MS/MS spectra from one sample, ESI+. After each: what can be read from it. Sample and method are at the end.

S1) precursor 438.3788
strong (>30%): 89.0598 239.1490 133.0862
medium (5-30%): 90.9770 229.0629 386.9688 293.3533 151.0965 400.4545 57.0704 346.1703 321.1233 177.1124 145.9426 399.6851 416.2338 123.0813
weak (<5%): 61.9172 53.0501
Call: Ion C23H52NO6+, likely [M+NH4]+ of C23H48O6; structure open. Class: Organooxygen compounds. (p = 0.87). Observed at 7.2 min.
Chance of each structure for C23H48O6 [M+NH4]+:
- 2-[2-[2-[2-(2-tridecoxyethoxy)ethoxy]ethoxy]ethoxy]ethanol, CCCCCCCCCCCCCOCCOCCOCCOCCOCCO, p=0.13
- CCCCCCCCCCCC(C)OCCOCCOCCOCCOCCO (in silico), p=0.08
- CCCCCCCC(CCCCC)OCCOCCOCCOCCOCCO, p=0.03
- none of these, p=0.76
Assigned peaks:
- 57.0704 C4H9+
- 123.0813 C8H11O+
- 151.0965 C6H15O4+
- 239.1490 C10H23O6+ loss of C13H29N

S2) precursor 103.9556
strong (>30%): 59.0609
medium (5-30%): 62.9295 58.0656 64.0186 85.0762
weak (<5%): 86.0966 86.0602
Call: Unknown. Observed at 7.2 min.

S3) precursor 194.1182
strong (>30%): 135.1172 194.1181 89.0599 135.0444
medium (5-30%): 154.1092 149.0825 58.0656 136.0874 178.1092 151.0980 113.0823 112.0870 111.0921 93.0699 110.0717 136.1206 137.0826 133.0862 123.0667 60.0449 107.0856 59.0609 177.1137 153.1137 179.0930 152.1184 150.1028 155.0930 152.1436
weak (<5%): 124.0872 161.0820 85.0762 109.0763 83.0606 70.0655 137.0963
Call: Tentative composition C11H16NO2+. This spectrum alone may not be enough to confirm it. (p = 0.71). Observed at 7.2 min.
Assigned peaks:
- 58.0656 C3H8N+ loss of C8H8O2
- 60.0449 C2H6NO+ loss of C9H10O
- 70.0655 C4H8N+ loss of C7H8O2
- 93.0699 C7H9+ loss of C4H7NO2
- 107.0856 C8H11+ loss of C3H5NO2
- 135.0444 C8H7O2+ loss of C3H9N
- 135.1172 C10H15+ loss of CHNO2
- 137.0963 C9H13O+ loss of C2H3NO
- 194.1181 precursor

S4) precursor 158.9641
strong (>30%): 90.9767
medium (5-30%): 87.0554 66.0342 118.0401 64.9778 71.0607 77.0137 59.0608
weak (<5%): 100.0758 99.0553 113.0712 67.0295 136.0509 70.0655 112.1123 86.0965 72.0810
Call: Unassigned. Observed at 7.2 min.

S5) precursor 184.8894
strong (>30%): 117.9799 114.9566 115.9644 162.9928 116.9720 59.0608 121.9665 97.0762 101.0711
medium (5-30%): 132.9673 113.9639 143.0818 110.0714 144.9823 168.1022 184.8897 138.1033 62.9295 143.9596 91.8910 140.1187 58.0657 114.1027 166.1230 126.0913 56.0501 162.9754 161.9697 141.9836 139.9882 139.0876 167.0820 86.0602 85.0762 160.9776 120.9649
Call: Reads as inorganic or metal-containing ion. A better scan would help confirm this. (p = 0.78). Observed at 7.2 min.

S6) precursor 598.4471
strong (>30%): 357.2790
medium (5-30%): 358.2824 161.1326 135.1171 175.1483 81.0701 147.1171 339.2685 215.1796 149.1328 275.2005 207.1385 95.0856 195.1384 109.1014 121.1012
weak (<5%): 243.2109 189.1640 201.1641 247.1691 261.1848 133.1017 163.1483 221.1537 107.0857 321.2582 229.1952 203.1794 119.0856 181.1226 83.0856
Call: Ion C37H60NO5+, likely [M+NH4]+ of C37H56O5; structure open. (p = 0.75). Observed at 7.3 min.
Assigned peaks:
- 81.0701 C6H9+
- 95.0856 C7H11+
- 107.0857 C8H11+
- 109.1014 C8H13+
- 121.1012 C9H13+
- 133.1017 C10H13+
- 135.1171 C10H15+
- 147.1171 C11H15+
- 149.1328 C11H17+
- 161.1326 C12H17+
- 163.1483 C12H19+
- 175.1483 C13H19+
- 189.1640 C14H21+
- 195.1384 C12H19O2+
- 201.1641 C15H21+
- 207.1385 C13H19O2+
- 215.1796 C16H23+
- 221.1537 C14H21O2+
- 229.1952 C17H25+
- 243.2109 C18H27+
- 247.1691 C16H23O2+
- 261.1848 C17H25O2+
- 275.2005 C18H27O2+
- 321.2582 C24H33+
- 339.2685 C24H35O+
- 357.2790 C24H37O2+

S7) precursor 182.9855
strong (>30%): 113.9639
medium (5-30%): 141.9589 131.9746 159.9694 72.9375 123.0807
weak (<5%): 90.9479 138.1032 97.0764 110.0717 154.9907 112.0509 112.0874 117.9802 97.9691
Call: Reads as inorganic or metal-containing ion. (p = 0.80). Observed at 7.3 min.

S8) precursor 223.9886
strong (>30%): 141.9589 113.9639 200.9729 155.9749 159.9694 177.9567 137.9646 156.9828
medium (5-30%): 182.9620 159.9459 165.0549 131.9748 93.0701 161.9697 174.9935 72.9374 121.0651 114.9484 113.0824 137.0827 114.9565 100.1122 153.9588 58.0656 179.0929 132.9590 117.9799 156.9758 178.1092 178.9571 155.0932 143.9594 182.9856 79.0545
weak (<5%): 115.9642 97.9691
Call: Reads as inorganic or metal-containing ion. (p = 0.80). Observed at 7.3 min.

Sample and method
Species: Homo sapiens
Mass spectrometer: Q Exactive
Study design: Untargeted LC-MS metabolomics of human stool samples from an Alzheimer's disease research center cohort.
Material: stool
Title: U19 Stanford ADRC Samples
